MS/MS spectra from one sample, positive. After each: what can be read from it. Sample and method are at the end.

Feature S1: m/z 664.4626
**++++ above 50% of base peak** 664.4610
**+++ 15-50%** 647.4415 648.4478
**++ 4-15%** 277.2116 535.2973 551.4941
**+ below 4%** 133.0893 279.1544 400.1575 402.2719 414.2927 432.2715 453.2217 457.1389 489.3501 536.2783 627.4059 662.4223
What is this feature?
Ion formula C34H66NO11+; adduct and structure open. A better scan would help confirm this. Elutes at 1418 s.

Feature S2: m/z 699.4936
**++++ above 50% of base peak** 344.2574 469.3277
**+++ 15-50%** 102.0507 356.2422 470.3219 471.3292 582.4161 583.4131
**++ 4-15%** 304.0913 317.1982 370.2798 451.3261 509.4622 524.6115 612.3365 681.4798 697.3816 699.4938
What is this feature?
Ranked ion formulas (unconfirmed): C41H67N2O7+ (score 0.61, explains 77%). The first would be C41H66N2O7 as [M+H]+. Assuming C41H67N2O7+: main product ions: 681.4798 C41H65N2O6+, 582.4161 C36H56NO5+, 509.4622 C31H61N2O3+, 470.3219 C29H44NO4+, 451.3261 C29H43N2O2+, 356.2422 C19H34NO5+, 344.2574 C22H34NO2+, 317.1982 C22H25N2+. Losses from the precursor: H2O to 681.4798. Elutes at 1465 s.

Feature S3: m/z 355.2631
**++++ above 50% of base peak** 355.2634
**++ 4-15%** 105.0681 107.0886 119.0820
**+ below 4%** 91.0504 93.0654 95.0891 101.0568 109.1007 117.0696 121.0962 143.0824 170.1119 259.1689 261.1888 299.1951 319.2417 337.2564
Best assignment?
Losses from the precursor: 2 H2O to 319.2417. Elutes at 1427 s.

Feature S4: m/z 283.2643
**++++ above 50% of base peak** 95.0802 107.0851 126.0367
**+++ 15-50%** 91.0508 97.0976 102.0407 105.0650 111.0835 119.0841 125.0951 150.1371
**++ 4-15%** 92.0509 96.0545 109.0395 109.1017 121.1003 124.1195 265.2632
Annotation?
Likely formula C18H34O2 ([M+H]+, ion C18H35O2+). Some main peaks are unassigned, so the spectrum may be mixed. Elutes at 1478 s.

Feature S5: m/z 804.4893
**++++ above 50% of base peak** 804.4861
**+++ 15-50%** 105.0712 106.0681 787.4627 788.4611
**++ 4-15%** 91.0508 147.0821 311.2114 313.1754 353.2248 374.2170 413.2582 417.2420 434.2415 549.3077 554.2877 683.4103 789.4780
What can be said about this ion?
Losses from the precursor: NH3 to 787.4627. Elutes at 1428 s.

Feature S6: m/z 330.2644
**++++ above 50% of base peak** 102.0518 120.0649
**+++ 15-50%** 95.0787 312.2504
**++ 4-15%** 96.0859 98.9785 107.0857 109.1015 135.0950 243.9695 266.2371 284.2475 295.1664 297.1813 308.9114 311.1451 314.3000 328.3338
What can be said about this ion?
Likely formula C18H35NO4 ([M+H]+, ion C18H36NO4+). Likely class: Carboxylic acids and derivatives. Elutes at 1423 s.
Annotated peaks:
- m/z 107.0857 C8H11+
- m/z 109.1015 C8H13+
- m/z 120.0649 C4H10NO3+
- m/z 312.2504 C18H34NO3+ loss of H2O

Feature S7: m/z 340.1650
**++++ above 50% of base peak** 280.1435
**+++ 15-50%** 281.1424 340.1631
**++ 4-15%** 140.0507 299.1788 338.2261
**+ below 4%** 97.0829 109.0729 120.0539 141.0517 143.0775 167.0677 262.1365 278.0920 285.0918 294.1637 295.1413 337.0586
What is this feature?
Ranked ion formulas (unconfirmed): C19H22N3O3+ (score 0.47, explains 60%). Losses from the precursor: C2H4O2 to 280.1435. Elutes at 1445 s.

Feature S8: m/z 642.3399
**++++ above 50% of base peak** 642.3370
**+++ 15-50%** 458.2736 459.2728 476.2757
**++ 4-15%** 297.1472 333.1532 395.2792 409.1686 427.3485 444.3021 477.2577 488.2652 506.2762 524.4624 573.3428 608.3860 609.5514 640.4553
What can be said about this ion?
Ranked ion formulas (unconfirmed): C32H53NO10P+ (score 0.15, explains 79%). Elutes at 1401 s.

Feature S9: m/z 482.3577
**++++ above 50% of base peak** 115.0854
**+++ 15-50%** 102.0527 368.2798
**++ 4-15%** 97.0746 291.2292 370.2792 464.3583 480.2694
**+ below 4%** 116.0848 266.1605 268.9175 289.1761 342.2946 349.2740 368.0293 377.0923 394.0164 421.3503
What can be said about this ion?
By mass alone: 115.0854 C5H11N2O+, 102.0527 C4H8NO2+. Elutes at 1463 s.

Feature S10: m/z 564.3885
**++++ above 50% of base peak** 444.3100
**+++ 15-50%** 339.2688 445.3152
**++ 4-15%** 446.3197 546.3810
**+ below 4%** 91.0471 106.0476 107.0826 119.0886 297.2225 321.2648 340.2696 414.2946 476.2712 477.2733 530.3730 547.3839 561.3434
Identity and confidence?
Ion formula probably C32H54NO7+. Elutes at 1431 s.
Annotated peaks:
- m/z 339.2688 C24H35O+
- m/z 444.3100 C27H42NO4+ loss of C5H12O3
- m/z 546.3810 C32H52NO6+ loss of H2O

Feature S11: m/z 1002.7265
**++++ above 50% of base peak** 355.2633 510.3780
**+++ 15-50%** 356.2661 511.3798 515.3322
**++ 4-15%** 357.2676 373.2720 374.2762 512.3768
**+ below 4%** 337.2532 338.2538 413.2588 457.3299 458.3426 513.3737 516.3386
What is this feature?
Likely formula C29H48O6 ([2M+NH4]+, ion C58H100NO12+). Likely class: Steroids and steroid derivatives. Another ion of the same compound would help confirm this. Elutes at 1439 s.
Annotated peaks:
- m/z 355.2633 C24H35O2+
- m/z 373.2720 C24H37O3+
- m/z 510.3780 C29H52NO6+

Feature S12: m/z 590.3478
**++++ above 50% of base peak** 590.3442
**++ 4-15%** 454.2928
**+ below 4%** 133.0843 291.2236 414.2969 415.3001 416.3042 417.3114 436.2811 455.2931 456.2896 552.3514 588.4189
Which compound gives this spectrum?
Ranked ion formulas (unconfirmed): C29H53NO9P+ (score 0.19, explains 90%). Elutes at 1471 s.

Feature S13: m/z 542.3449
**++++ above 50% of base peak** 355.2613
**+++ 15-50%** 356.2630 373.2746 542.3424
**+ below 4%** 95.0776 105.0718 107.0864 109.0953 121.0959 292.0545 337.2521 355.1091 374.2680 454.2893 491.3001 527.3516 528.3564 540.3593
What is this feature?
Likely formula C30H49NO6 ([M+Na]+, ion C30H49NNaO6+). Likely class: Steroids and steroid derivatives. Another ion of the same compound would help confirm this. Elutes at 1437 s.

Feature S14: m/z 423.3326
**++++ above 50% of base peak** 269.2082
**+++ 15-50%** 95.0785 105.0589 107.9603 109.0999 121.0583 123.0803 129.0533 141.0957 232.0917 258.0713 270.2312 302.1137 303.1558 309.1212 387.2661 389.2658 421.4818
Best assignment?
Ion formula probably C22H47O7+. Another ion of the same compound would help confirm this. Elutes at 1418 s.

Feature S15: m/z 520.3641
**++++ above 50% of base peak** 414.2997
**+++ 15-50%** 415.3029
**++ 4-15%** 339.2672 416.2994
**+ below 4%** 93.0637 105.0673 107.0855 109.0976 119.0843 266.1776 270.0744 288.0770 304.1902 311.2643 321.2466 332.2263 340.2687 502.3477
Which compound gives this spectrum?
Likely formula C30H49NO6 ([M+H]+, ion C30H50NO6+). Likely class: Steroids and steroid derivatives. Elutes at 1432 s.
Annotated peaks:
- m/z 339.2672 C24H35O+ loss of C6H15NO5
- m/z 414.2997 C26H40NO3+ loss of C4H10O3
- m/z 416.2994 C22H42NO6+ loss of C8H8
Chance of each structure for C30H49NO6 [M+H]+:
- CCCC(=O)OC1CCC2(C)C(CCC3C2CC(O)C2(C)C(C(C)CCC(=O)NCC(=O)O)CCC32)C1 (in silico) (0.10)
- CCCC(=O)OC1CC2C(CCC3CC(O)CCC32C)C2CCC(C(C)CCC(=O)NCC(=O)O)C12C (in silico) (0.03)
- something else (0.87)

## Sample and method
Source: Bacteria (unidentified marine isolate)
Acquired on: micrOTOF-Q II
Insecticidal activity class: C
Method: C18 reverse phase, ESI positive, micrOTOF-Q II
Medium: A1 liquid medium
Material: bacterial culture extract
Extract: ethyl acetate
Title: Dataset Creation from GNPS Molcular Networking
